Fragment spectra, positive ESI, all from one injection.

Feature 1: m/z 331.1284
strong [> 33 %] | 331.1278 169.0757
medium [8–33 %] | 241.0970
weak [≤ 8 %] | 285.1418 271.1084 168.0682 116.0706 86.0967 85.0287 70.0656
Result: Candidate ion formulas, none certain: C17H19N2O5+ (score 0.65, explains 91%). If right, neutral C17H18N2O5, [M+H]+. Under C17H19N2O5+: main product ions: 241.0970 C14H13N2O2+, 169.0757 C11H9N2+. Neutral losses: C6H10O5 to 169.0757. Eluted at 1.0 min.

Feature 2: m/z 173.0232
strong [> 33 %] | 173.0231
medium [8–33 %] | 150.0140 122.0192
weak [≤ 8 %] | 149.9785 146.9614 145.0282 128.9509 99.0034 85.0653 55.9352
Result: Neutral losses: CO to 145.0282. Eluted at 1.0 min.

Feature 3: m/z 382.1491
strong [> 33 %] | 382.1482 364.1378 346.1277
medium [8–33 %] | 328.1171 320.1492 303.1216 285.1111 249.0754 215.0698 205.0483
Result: Assigned ions: 364.1378 C18H22NO7+, 346.1277 C18H20NO6+. Likely formula C18H23NO8 ([M+H]+, ion C18H24NO8+). Eluted at 1.1 min.

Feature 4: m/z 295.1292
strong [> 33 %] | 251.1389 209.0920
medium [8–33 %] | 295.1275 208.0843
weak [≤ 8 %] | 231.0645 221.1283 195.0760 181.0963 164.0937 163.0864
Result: Candidate ion formulas, none certain: C14H19N2O5+ (score 0.81, explains 97%). If right, neutral C14H18N2O5, [M+H]+. Under C14H19N2O5+: fragments: 251.1389 C13H19N2O3+, 209.0920 C10H13N2O3+, 163.0864 C9H11N2O+. Neutral losses: CO2 to 251.1389. Eluted at 1.4 min.

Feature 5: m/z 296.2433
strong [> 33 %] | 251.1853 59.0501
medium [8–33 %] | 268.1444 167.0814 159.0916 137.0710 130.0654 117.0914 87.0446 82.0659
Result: Neutral losses: C2H7N to 251.1853. Fragments with one fitting formula: 87.0446 C4H7O2+, 82.0659 C5H8N+, 59.0501 C3H7O+. Eluted at 1.6 min.

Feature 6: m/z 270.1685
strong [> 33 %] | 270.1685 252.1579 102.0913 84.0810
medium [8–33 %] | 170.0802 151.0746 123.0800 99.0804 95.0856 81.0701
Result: Fragments: 151.0746 C9H11O2+, 102.0913 C5H12NO+, 95.0856 C7H11+, 84.0810 C5H10N+. Likely formula C14H23NO4 ([M+H]+, ion C14H24NO4+). Eluted at 1.7 min.

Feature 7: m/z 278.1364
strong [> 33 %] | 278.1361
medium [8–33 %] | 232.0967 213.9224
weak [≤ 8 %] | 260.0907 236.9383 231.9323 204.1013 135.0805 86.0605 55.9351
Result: Fragment formulas: 232.0967 C11H15NNaO3+, 135.0805 C9H11O+, 86.0605 C4H8NO+. Ion formula probably C13H21NNaO4+. Eluted at 1.8 min.

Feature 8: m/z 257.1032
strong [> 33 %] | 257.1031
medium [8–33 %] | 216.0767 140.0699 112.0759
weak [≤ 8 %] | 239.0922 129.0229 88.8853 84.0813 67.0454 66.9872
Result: Fragments: 239.0922 C13H11N4O+, 216.0767 C11H10N3O2+. Ion formula probably C13H13N4O2+. Eluted at 2.0 min.

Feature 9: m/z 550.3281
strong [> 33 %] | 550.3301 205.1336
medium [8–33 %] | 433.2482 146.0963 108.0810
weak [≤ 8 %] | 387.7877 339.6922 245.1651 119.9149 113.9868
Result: Fragments with one fitting formula: 108.0810 C7H10N+. Eluted at 2.2 min.

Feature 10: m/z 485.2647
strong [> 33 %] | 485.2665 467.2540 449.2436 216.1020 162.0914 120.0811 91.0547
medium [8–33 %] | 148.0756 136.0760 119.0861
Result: Fragments: 467.2540 C27H35N2O5+, 449.2436 C27H33N2O4+, 216.1020 C13H14NO2+, 162.0914 C10H12NO+, 120.0811 C8H10N+, 91.0547 C7H7+. Likely formula C27H36N2O6 ([M+H]+, ion C27H37N2O6+). Eluted at 2.3 min.

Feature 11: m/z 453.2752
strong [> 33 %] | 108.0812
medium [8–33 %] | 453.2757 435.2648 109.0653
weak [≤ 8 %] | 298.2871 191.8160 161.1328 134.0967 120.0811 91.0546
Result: Fragment formulas: 435.2648 C27H35N2O3+, 120.0811 C8H10N+, 109.0653 C7H9O+, 108.0812 C7H10N+, 91.0546 C7H7+. Ion formula probably C27H37N2O4+. Eluted at 2.4 min.

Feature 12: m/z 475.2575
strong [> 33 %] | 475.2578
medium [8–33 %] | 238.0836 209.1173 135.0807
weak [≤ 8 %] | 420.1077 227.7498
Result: Fragments: 238.0836 C13H13NNaO2+, 209.1173 C12H17O3+, 135.0807 C9H11O+. Ion formula probably C27H36N2NaO4+. Eluted at 2.4 min.

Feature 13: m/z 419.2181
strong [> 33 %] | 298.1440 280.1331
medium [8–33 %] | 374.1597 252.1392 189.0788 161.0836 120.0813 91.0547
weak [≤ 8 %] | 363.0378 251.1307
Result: Fragments: 374.1597 C20H24NO6+, 298.1440 C18H20NO3+, 252.1392 C17H18NO+, 120.0813 C8H10N+. Ion formula probably C22H31N2O6+. Eluted at 2.4 min.

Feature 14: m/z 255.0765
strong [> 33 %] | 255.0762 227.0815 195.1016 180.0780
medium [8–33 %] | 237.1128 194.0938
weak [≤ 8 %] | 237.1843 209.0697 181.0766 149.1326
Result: The ion is C14H11N2O3+. This scan alone may not settle the call. Much of the strong signal is not assigned to this ion. Eluted at 2.6 min.

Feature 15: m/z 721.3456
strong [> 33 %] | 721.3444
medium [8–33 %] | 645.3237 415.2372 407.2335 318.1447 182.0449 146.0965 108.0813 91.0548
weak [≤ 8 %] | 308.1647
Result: Fragments with one fitting formula: 146.0965 C10H12N+, 108.0813 C7H10N+, 91.0548 C7H7+. Eluted at 2.6 min.

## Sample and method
Organism: Solanum tuberosum
Acquired on: Orbitrap
Study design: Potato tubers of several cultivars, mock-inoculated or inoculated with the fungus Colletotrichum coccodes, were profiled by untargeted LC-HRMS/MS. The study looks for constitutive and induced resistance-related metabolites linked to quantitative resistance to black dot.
Material: tuber skin (periderm)
Extract: methanol with 1% acetic acid
